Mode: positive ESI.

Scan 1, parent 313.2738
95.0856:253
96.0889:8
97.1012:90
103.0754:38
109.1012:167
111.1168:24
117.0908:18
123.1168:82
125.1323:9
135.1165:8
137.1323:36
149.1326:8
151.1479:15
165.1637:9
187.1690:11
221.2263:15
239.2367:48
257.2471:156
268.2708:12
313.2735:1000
Probably MG 16:0, C19H38O4, as [M+H-H2O]+. (p = 0.74). RT 25.8 min.
Annotated peaks: 95.0856 C7H11+ | 97.1012 C7H13+ | 103.0754 C5H11O2+ | 109.1012 C8H13+ | 111.1168 C8H15+ | 117.0908 C6H13O2+ | 123.1168 C9H15+ | 137.1323 C10H17+ | 151.1479 C11H19+ | 187.1690 C11H23O2+ | 221.2263 C16H29+ (loss of C3H8O3) | 239.2367 C16H31O+ (loss of C3H6O2) | 257.2471 C16H33O2+ (loss of C3H4O) | 313.2735 C19H37O3+ (precursor)

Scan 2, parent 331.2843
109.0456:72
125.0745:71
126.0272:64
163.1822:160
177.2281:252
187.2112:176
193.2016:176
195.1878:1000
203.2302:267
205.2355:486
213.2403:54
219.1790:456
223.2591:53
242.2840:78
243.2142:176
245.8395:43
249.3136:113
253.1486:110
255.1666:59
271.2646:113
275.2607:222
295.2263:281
Best ion formula, uncertain: C19H39O4+. A better scan would help confirm this. Much of the strong signal is not assigned to this ion. RT 25.8 min.

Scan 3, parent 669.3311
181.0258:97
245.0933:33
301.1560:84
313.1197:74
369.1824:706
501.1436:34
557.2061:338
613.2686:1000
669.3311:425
Precursor loses C4H8 to 613.2686. Formula candidates: C41H46N2NaO5+ (100% of fragment height). RT 25.9 min.

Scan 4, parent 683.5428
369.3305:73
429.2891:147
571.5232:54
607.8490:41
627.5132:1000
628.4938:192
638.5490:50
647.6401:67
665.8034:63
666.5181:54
Formula candidates: C41H71N4O4+ (62% of fragment height). RT 26.0 min.

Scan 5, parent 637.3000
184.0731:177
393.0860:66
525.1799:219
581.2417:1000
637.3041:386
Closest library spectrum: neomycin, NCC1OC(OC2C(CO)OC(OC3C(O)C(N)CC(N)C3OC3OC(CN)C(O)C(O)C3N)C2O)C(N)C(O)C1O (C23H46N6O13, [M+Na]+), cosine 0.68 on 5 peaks; too weak to name it. RT 26.0 min.

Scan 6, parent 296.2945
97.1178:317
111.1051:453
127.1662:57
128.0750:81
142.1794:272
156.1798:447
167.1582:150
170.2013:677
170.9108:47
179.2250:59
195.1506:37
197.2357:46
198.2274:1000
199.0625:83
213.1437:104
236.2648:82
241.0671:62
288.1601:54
Best ion formula, uncertain: C19H38NO+. A better scan would help confirm this. RT 26.1 min.

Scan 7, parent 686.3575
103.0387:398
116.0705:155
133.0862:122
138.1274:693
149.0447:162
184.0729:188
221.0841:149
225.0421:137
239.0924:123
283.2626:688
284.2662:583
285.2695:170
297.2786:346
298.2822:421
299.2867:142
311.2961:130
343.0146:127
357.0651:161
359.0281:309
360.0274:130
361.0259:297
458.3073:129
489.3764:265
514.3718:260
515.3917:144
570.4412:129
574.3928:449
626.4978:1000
Fragments with one fitting formula: 138.1274 C9H16N+, 133.0862 C6H13O3+, 116.0705 C5H10NO2+, 103.0387 C4H7O3+. RT 26.1 min.

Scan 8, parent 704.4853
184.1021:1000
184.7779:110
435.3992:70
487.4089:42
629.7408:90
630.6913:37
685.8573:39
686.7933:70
Formula candidates: C37H71NO9P+ (36% of fragment height). RT 26.1 min.

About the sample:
Organism: Homo sapiens
Mass spectrometer: LTQ Orbitrap Velos
Sample metadata: time: 48 h; treatment: mock infection; method: lipidomics LC-MS/MS positive mode, HSS T3 column, LTQ Orbitrap Velos; material: primary human airway epithelial cells
Dataset: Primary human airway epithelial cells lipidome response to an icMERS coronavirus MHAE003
